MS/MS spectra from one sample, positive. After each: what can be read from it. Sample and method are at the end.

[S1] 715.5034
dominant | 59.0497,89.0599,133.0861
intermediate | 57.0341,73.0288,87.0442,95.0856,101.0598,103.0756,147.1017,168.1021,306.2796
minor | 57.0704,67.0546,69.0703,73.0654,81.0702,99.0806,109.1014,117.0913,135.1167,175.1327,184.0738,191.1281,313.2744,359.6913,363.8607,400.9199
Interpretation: Ion formula probably C35H72NO13+. The selected precursor is its M+1 isotope peak. Confidence 0.66. It comes off at 430 s.

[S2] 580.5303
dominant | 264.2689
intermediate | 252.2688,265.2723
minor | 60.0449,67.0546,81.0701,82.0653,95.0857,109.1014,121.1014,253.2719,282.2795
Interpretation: Fragment formulas: 282.2795 C18H36NO+, 264.2689 C18H34N+, 252.2688 C17H34N+, 82.0653 C5H8N+. Ion C36H70NO4+, likely [M+H]+ of C36H69NO4; structure open. Confidence 0.90. It comes off at 449 s.

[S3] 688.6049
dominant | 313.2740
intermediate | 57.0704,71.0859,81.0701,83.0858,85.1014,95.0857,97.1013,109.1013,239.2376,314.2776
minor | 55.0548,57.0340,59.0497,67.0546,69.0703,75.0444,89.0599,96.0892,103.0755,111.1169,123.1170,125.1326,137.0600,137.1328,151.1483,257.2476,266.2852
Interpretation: Fragments with one fitting formula: 95.0857 C7H11+, 81.0701 C6H9+, 57.0704 C4H9+. No formula scored well. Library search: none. It comes off at 458 s.

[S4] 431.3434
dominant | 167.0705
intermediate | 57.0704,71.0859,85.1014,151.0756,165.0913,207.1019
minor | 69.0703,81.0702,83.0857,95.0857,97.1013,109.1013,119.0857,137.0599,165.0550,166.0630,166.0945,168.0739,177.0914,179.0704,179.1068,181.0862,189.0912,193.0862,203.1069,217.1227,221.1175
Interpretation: Fragments with one fitting formula: 167.0705 C9H11O3+, 151.0756 C9H11O2+, 57.0704 C4H9+. No formula scored well. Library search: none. It comes off at 470 s.

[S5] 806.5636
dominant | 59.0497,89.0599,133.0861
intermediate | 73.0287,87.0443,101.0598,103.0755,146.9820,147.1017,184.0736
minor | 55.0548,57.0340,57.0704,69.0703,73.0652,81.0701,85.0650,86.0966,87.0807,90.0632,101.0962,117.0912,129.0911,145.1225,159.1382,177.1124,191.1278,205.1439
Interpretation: Fragments with one fitting formula: 133.0861 C6H13O3+, 89.0599 C4H9O2+, 59.0497 C3H7O+. Possible markers: 133.0861 (polyethylene glycol unit), 89.0599 (polyethylene glycol unit). No formula scored well. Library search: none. It comes off at 490 s.

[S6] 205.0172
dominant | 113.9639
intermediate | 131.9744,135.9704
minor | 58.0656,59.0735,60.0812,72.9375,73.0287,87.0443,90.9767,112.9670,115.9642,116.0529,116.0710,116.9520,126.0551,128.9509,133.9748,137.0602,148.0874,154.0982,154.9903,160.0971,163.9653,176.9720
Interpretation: Reads as inorganic or metal-containing ion. Confidence 0.80. It comes off at 497 s.

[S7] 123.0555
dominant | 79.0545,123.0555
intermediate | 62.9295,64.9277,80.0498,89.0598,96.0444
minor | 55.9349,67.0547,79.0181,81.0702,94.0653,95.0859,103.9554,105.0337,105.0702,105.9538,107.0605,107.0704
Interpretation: Precursor loses HCN to 96.0444, HNCO to 80.0498. Fragments: 96.0444 C5H6NO+, 80.0498 C5H6N+, 79.0181 C5H3O+, 67.0547 C5H7+. Ion C6H7N2O+, likely [M+H]+ of C6H6N2O; structure open. It comes off at 524 s.

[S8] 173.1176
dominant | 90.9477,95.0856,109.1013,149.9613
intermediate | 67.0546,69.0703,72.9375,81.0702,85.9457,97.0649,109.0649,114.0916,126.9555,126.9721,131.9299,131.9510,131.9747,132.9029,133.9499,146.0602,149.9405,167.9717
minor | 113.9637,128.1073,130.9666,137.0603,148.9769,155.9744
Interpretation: Precursor loses CH2O2 + H2O to 109.1013. Main product ions: 109.1013 C8H13+, 95.0856 C7H11+. Ion C9H17O3+, likely [M+H]+ of C9H16O3; structure open. Much of the strong signal is not assigned to this ion. It comes off at 536 s.

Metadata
Sample origin: Mus musculus
Acquired on: Q Exactive
Method: C18 positive mode DDA Q Exactive
Material: feces
Title: Maternal Infant Mouse Antibiotics
